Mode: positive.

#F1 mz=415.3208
(69.0703,83) = C5H9+
(81.0701,158) = C6H9+
(93.0701,105) = C7H9+
(95.0857,167) = C7H11+
(97.1014,161) = C7H13+
(105.0702,103) = C8H9+
(107.0858,243) = C8H11+
(109.1015,134) = C8H13+
(119.0860,1000) = C9H11+
(120.0893,106)
(121.1016,134) = C9H13+
(133.1017,175) = C10H13+
(135.0809,75) = C9H11O+
(135.1174,96) = C10H15+
(145.1016,143) = C11H13+
(147.1173,248) = C11H15+
(159.1170,175) = C12H15+
(161.1327,227) = C12H17+
(173.1330,94) = C13H17+
(187.1487,78) = C14H19+
(199.1490,70) = C15H19+
(213.1644,96) = C16H21+
(255.2110,90) = C19H27+
(289.2165,96) = C19H29O2+
(303.2321,85) = C20H31O2+
(397.3106,298) = C27H41O2+ (H2O lost)
(398.3138,107)
(415.3215,195) = C27H43O3+ precursor
ID: [M+H-2H2O]+ of C27H46O5; a weak lead is trihydroxycholestanoic acid, CC(CCCC(C)C1CCC2C3C(O)CC4CC(O)CCC4(C)C3CC(O)C12C)C(=O)O or something close to it. Elutes at 287 s.
Ranked candidates for C27H46O5 [M+H-2H2O]+: trihydroxycholestanoic acid, CC(CCCC(C)C1CCC2C3C(O)CC4CC(O)CCC4(C)C3CC(O)C12C)C(=O)O 8%; CCC1C(O)C2C(CC(O)C3(C)C(C(C)CC(C)C(=O)O)CCC23)C2(C)CCC(O)CC12 3%; not listed 89%

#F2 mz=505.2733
(67.0546,161) = C5H7+
(76.0218,467) = C2H6NS+
(79.0545,162) = C6H7+
(81.0701,188) = C6H9+
(91.0543,228) = C7H7+
(93.0700,192) = C7H9+
(95.0857,165) = C7H11+
(105.0702,171) = C8H9+
(107.0858,122) = C8H11+
(109.1015,88) = C8H13+
(116.0168,273) = C4H6NOS+
(117.0702,169) = C9H9+
(119.0859,165) = C9H11+
(121.1016,94) = C9H13+
(129.0703,123) = C10H9+
(131.0860,184) = C10H11+
(133.1017,123) = C10H13+
(143.0860,107) = C11H11+
(144.0119,234) = C5H6NO2S+
(145.1017,125) = C11H13+
(147.1173,56) = C11H15+
(157.1014,112) = C12H13+
(159.1170,92) = C12H15+
(162.0222,1000) = C5H8NO3S+
(171.1172,64) = C13H15+
(173.1330,55) = C13H17+
(179.0490,651)
(183.1175,57) = C14H15+
ID: Best ion formula, uncertain: C27H41N2O5S+. Elutes at 291 s.

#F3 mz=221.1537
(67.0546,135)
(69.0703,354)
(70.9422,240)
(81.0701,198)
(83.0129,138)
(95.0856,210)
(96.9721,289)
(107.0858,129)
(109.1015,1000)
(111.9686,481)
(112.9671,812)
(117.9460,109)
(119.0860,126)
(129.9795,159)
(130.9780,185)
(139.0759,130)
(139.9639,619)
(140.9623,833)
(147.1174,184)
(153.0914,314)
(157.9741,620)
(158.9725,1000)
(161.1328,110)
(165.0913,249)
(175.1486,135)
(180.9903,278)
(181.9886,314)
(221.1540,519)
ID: Best ion formula, uncertain: C14H21O2+. Much of the strong signal is not assigned to this ion. Elutes at 303 s.

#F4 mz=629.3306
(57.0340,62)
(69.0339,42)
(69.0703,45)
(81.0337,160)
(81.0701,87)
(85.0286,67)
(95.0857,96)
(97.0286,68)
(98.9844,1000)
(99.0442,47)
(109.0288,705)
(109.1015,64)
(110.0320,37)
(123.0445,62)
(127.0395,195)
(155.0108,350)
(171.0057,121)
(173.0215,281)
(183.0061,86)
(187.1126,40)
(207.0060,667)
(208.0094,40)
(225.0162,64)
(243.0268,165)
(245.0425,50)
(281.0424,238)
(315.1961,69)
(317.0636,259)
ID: Tentative formulas, best first: C28H54O13P+ (score 0.72, explains 100%); C33H50NaO10+ (score 0.26, explains 100%). The first would be C28H53O13P as [M+H]+. Assuming C28H54O13P+: fragment formulas: 317.0636 C9H18O10P+, 315.1961 C20H27O3+, 281.0424 C9H14O8P+, 245.0425 C6H14O8P+, 243.0268 C6H12O8P+, 225.0162 C6H10O7P+, 207.0060 C6H8O6P+, 183.0061 C4H8O6P+, 173.0215 C3H10O6P+, 171.0057 C3H8O6P+, 155.0108 C3H8O5P+, 127.0395 C6H7O3+, 123.0445 C7H7O2+, 109.1015 C8H13+, 109.0288 C6H5O2+, 99.0442 C5H7O2+, 98.9844 H4O4P+, 97.0286 C5H5O2+, 95.0857 C7H11+, 85.0286 C4H5O2+, 81.0701 C6H9+, 81.0337 C5H5O+, 69.0703 C5H9+, 69.0339 C4H5O+, 57.0340 C3H5O+. Elutes at 305 s.

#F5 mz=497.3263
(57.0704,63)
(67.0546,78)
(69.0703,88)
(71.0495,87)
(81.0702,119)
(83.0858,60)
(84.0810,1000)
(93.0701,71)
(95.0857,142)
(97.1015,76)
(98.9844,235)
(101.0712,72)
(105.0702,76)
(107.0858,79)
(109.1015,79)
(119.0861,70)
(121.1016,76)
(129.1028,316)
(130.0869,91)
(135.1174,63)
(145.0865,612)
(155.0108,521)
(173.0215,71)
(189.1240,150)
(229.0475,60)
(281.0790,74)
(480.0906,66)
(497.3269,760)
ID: Low-mass fragments fit 145.0865 C7H13O3+, 135.1174 C10H15+, 130.0869 C6H12NO2+, 129.1028 C6H13N2O+, 121.1016 C9H13+, 119.0861 C9H11+, 109.1015 C8H13+, 107.0858 C8H11+, 105.0702 C8H9+, 101.0712 C4H9N2O+, 97.1015 C7H13+, 95.0857 C7H11+, 93.0701 C7H9+, 84.0810 C5H10N+, 83.0858 C6H11+, 81.0702 C6H9+, 71.0495 C4H7O+, 69.0703 C5H9+, 67.0546 C5H7+, 57.0704 C4H9+. Often a marker: 84.0810 (lysine or pipecolate immonium); isomers are possible. Elutes at 317 s.

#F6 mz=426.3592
(60.0813,124) = C3H10N+
(69.0703,60) = C5H9+
(81.0701,83) = C6H9+
(83.0857,41) = C6H11+
(84.0810,272) = C5H10N+
(85.0286,1000) = C4H5O2+
(86.0319,41)
(93.0700,34)
(95.0856,109) = C7H11+
(107.0858,44) = C8H11+
(109.1015,85) = C8H13+
(119.0859,36)
(121.1016,53) = C9H13+
(123.1172,39)
(129.1026,61)
(133.1017,39)
(135.1173,48) = C10H15+
(144.1023,34)
(147.1175,34)
(149.0964,37)
(149.1328,37)
(151.0757,79) = C9H11O2+
(165.0914,598) = C10H13O2+
(166.0946,36)
(189.1234,42)
(205.1228,60) = C13H17O2+
(322.3107,47) = C21H40NO+
(426.3585,334) = C25H48NO4+ precursor
ID: Best ion formula, uncertain: C25H48NO4+. This spectrum alone may not be enough to confirm it. Elutes at 325 s.

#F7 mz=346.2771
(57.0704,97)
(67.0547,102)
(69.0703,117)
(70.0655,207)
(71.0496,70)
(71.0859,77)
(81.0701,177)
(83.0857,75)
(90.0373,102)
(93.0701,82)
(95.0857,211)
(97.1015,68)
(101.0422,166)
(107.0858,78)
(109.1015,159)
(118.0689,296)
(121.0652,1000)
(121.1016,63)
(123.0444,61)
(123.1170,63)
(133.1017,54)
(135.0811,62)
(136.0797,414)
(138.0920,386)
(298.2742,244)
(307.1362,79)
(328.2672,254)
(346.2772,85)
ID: Tentative formulas, best first: C19H40NO2S+ (score 0.36, explains 97%). Precursor loses H2O to 328.2672, CH4S to 298.2742. Low-mass fragments fit 138.0920 C8H12NO+, 135.0811 C9H11O+, 133.1017 C10H13+, 123.1170 C9H15+, 123.0444 C7H7O2+, 121.1016 C9H13+, 121.0652 C8H9O+, 109.1015 C8H13+, 107.0858 C8H11+, 97.1015 C7H13+, 95.0857 C7H11+, 93.0701 C7H9+, 83.0857 C6H11+, 81.0701 C6H9+, 71.0859 C5H11+, 71.0496 C4H7O+, 70.0655 C4H8N+, 69.0703 C5H9+, 67.0547 C5H7+, 57.0704 C4H9+. Often a marker: 70.0655 (proline immonium); isomers are possible. Elutes at 328 s.

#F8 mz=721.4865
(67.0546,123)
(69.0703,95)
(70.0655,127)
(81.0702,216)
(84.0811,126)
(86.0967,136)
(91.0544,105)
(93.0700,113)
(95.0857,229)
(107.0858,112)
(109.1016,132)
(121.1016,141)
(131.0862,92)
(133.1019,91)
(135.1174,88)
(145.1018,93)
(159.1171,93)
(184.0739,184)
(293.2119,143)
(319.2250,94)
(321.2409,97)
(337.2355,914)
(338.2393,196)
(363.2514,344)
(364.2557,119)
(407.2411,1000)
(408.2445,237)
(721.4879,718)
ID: Low-mass fragments fit 159.1171 C12H15+, 145.1018 C11H13+, 135.1174 C10H15+, 133.1019 C10H13+, 131.0862 C10H11+, 121.1016 C9H13+, 109.1016 C8H13+, 107.0858 C8H11+, 95.0857 C7H11+, 93.0700 C7H9+, 91.0544 C7H7+, 86.0967 C5H12N+, 84.0811 C5H10N+, 81.0702 C6H9+, 70.0655 C4H8N+, 69.0703 C5H9+, 67.0546 C5H7+. Elutes at 328 s.

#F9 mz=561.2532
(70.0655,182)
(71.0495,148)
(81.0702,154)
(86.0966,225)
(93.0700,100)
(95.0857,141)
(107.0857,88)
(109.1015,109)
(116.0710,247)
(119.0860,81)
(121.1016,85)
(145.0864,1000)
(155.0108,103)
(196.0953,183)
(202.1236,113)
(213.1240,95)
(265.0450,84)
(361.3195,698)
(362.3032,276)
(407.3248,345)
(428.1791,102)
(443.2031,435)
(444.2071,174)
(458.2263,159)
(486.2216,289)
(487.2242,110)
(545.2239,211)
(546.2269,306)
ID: Precursor loses C2H5NO2 to 486.2216. Low-mass fragments fit 145.0864 C7H13O3+, 121.1016 C9H13+, 119.0860 C9H11+, 116.0710 C5H10NO2+, 109.1015 C8H13+, 107.0857 C8H11+, 95.0857 C7H11+, 93.0700 C7H9+, 86.0966 C5H12N+, 81.0702 C6H9+, 71.0495 C4H7O+, 70.0655 C4H8N+. Often a marker: 86.0966 (leucine or isoleucine immonium), 70.0655 (proline immonium); isomers are possible. Elutes at 330 s.

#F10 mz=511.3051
(57.0340,46) = C3H5O+
(69.0702,28)
(71.0495,144) = C4H7O+
(83.0857,28)
(89.0598,45) = C4H9O2+
(97.1013,29)
(98.9843,25)
(137.0004,27)
(145.0863,1000) = C7H13O3+
(146.0896,78)
(155.0106,133) = C3H8O5P+
(211.0371,22)
(281.0787,106) = C10H18O7P+
ID: Best ion formula, uncertain: C24H48O9P+. Elutes at 331 s.

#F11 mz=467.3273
(55.0548,83) = C4H7+
(57.0704,116) = C4H9+
(67.0546,89) = C5H7+
(69.0703,140) = C5H9+
(70.0655,219) = C4H8N+
(71.0859,92) = C5H11+
(72.0811,872) = C4H10N+
(81.0701,205) = C6H9+
(83.0857,92) = C6H11+
(86.0966,312) = C5H12N+
(93.0700,100) = C7H9+
(95.0857,226) = C7H11+
(97.1013,113) = C7H13+
(98.9843,313)
(107.0858,113) = C8H11+
(109.1015,175) = C8H13+
(121.1016,117) = C9H13+
(135.1173,111) = C10H15+
(146.0605,159) = C9H8NO+
(151.0757,375) = C9H11O2+
(155.0107,757)
(159.0919,365) = C10H11N2+
(173.0215,103)
(188.0713,1000) = C11H10NO2+
(189.0747,150)
(197.0817,597)
(205.0977,348) = C11H13N2O2+
(229.0475,86)
ID: Tentatively the lipid FA 18:2 amide of tryptophan (C29H42N2O3, [M+H]+). Elutes at 335 s.

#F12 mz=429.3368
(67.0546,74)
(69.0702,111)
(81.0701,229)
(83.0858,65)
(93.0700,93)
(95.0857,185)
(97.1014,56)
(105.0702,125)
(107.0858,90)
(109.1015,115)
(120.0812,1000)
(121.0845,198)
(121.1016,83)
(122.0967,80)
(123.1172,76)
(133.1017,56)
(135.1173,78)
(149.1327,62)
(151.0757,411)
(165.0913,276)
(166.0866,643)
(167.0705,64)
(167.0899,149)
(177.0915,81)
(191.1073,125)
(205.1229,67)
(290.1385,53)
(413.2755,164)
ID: Low-mass fragments fit 149.1327 C11H17+, 135.1173 C10H15+, 133.1017 C10H13+, 123.1172 C9H15+, 122.0967 C8H12N+, 121.1016 C9H13+, 120.0812 C8H10N+, 109.1015 C8H13+, 107.0858 C8H11+, 105.0702 C8H9+, 97.1014 C7H13+, 95.0857 C7H11+, 93.0700 C7H9+, 83.0858 C6H11+, 81.0701 C6H9+, 69.0702 C5H9+, 67.0546 C5H7+. Often a marker: 120.0812 (phenylalanine immonium); isomers are possible. Elutes at 336 s.

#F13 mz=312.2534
(55.0548,126) = C4H7+
(57.0705,348) = C4H9+
(62.0606,871) = C2H8NO+
(67.0546,282) = C5H7+
(69.0703,254) = C5H9+
(70.0655,354) = C4H8N+
(71.0859,434) = C5H11+
(74.0604,160) = C3H8NO+
(81.0701,443) = C6H9+
(83.0858,192) = C6H11+
(93.0700,191) = C7H9+
(95.0857,493) = C7H11+
(97.1014,138) = C7H13+
(107.0858,177) = C8H11+
(109.1015,245) = C8H13+
(121.1016,154) = C9H13+
(133.1017,126) = C10H13+
(135.1174,135) = C10H15+
(140.1440,510) = C9H18N+
(156.1023,169) = C8H14NO2+
(158.1542,322) = C9H20NO+
(182.1912,178) = C12H24N+
(198.1498,424) = C11H20NO2+
(252.2326,395) = C16H30NO+ (C2H4O2 lost)
(270.2795,1000)
(271.2830,381)
(297.2791,135)
(312.2534,324) = C18H34NO3+ precursor
ID: Best ion formula, uncertain: C18H34NO3+. Elutes at 339 s.

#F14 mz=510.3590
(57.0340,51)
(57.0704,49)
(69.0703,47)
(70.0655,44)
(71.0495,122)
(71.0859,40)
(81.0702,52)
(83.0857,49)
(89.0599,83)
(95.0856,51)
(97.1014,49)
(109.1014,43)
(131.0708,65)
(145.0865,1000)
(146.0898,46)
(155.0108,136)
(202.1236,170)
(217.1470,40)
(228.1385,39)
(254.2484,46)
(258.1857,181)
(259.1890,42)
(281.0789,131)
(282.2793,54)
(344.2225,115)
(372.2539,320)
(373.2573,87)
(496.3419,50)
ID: Tentative formulas, best first: C32H48NO4+ (score 0.76, explains 85%). Assuming C32H48NO4+: fragments: 496.3419 C31H46NO4+, 372.2539 C23H34NO3+, 344.2225 C21H30NO3+, 282.2793 C18H36NO+, 258.1857 C17H24NO+, 254.2484 C16H32NO+, 202.1236 C13H16NO+, 145.0865 C7H13O3+, 131.0708 C6H11O3+, 109.1014 C8H13+, 97.1014 C7H13+, 95.0856 C7H11+, 83.0857 C6H11+, 81.0702 C6H9+, 71.0859 C5H11+, 71.0495 C4H7O+, 70.0655 C4H8N+, 69.0703 C5H9+, 57.0704 C4H9+, 57.0340 C3H5O+. Elutes at 345 s.

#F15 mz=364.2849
(55.0548,174) = C4H7+
(57.0704,767) = C4H9+
(67.0546,326) = C5H7+
(69.0703,416) = C5H9+
(71.0859,483) = C5H11+
(79.0546,205) = C6H7+
(81.0701,628) = C6H9+
(83.0857,243) = C6H11+
(85.0649,224) = C5H9O+
(88.1122,449) = C5H14N+
(89.0598,612)
(91.0543,199) = C7H7+
(93.0701,291) = C7H9+
(95.0857,499) = C7H11+
(97.0650,172) = C6H9O+
(97.1013,185) = C7H13+
(107.0858,317) = C8H11+
(109.1015,255) = C8H13+
(110.0603,300) = C6H8NO+
(119.0860,182) = C9H11+
(121.1016,249) = C9H13+
(133.1017,211) = C10H13+
(135.1173,278) = C10H15+
(149.0236,192) = C8H5O3+
(151.0968,452)
(324.3266,1000)
(347.2580,620) = C22H35O3+ (NH3 lost)
(364.2846,369) = C22H38NO3+ precursor
ID: The ion is C22H38NO3+. Elutes at 346 s.

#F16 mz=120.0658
(56.0500,505) = C3H6N+ (CH2O2 + H2O lost)
(57.0340,27)
(57.0534,20)
(59.0609,62)
(72.0812,58)
(73.0845,112)
(74.0604,1000) = C3H8NO+ (CH2O2 lost)
(75.0637,40)
(81.0450,138)
(84.0447,37)
(91.0544,41)
(93.0701,128)
(102.0552,225) = C4H8NO2+ (H2O lost)
(102.0917,27)
(103.0545,168)
ID: Likely threonine, CC(O)C(N)C(=O)O (C4H9NO3, [M+H]+). Likely class: Carboxylic acids and derivatives. Elutes at 347 s.
Ranked candidates for C4H9NO3 [M+H]+: threonine, CC(O)C(N)C(=O)O 74%; Homoserine, NC(CCO)C(=O)O 5%; not listed 21%

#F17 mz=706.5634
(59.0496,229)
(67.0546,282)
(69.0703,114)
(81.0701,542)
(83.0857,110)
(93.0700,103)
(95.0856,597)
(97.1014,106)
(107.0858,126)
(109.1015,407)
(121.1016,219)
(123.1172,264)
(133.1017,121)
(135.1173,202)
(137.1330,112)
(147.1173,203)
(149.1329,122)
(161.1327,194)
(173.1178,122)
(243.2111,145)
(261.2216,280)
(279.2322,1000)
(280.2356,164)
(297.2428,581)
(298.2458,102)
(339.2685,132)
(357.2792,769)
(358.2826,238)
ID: Tentative formulas, best first: C42H76NO7+ (score 0.86, explains 92%). The first would be C42H75NO7 as [M+H]+. Assuming C42H76NO7+: peaks explained: 357.2792 C24H37O2+, 339.2685 C24H35O+, 297.2428 C18H33O3+, 279.2322 C18H31O2+, 261.2216 C18H29O+, 243.2111 C18H27+, 173.1178 C9H17O3+, 161.1327 C12H17+, 149.1329 C11H17+, 147.1173 C11H15+, 137.1330 C10H17+, 135.1173 C10H15+, 133.1017 C10H13+, 123.1172 C9H15+, 121.1016 C9H13+, 109.1015 C8H13+, 107.0858 C8H11+, 97.1014 C7H13+, 95.0856 C7H11+, 93.0700 C7H9+, 83.0857 C6H11+, 81.0701 C6H9+, 69.0703 C5H9+, 67.0546 C5H7+, 59.0496 C3H7O+. Elutes at 351 s.

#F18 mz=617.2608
(59.0496,33)
(81.0701,22)
(95.0857,31)
(107.0857,21)
(227.1183,35)
(229.0020,39)
(255.1131,24)
(257.1293,26)
(271.1442,43) = C16H19N2O2+
(285.1238,31)
(286.1316,118) = C16H18N2O3+•
(287.1392,26)
(288.1470,43)
(297.1237,235) = C17H17N2O3+
(298.1270,39)
(299.1394,1000) = C17H19N2O3+
(300.1430,124)
(301.1552,367) = C17H21N2O3+
(315.1339,23)
(337.2349,25)
(583.2559,30)
(584.2615,31)
(585.2706,42)
ID: Best ion formula, uncertain: C33H37N4O8+. Elutes at 358 s.

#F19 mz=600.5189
(67.0546,142) = C5H7+
(69.0703,235) = C5H9+
(81.0701,313) = C6H9+
(83.0857,226) = C6H11+
(93.0700,120) = C7H9+
(95.0856,289) = C7H11+
(97.1014,303) = C7H13+
(105.0702,113) = C8H9+
(107.0857,122) = C8H11+
(109.1014,249) = C8H13+
(111.1171,143) = C8H15+
(119.0860,175) = C9H11+
(121.1016,273) = C9H13+
(123.1172,140) = C9H15+
(133.1017,199) = C10H13+
(135.1172,268) = C10H15+
(139.1124,105) = C9H15O+
(147.1173,153) = C11H15+
(161.1325,128) = C12H17+
(217.1955,352) = C16H25+
(229.0017,129)
(235.2061,438) = C16H27O+
(253.2164,242) = C16H29O2+
(285.2428,312) = C17H33O3+
(297.1238,180)
(299.1393,1000)
(300.1426,111)
(301.1550,535)
ID: Likely formula C35H66O6 ([M+NH4]+, ion C35H70NO6+). Elutes at 359 s.

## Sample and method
Species: Mus musculus
Mass spectrometer: Q Exactive
This injection: material: feces
Title: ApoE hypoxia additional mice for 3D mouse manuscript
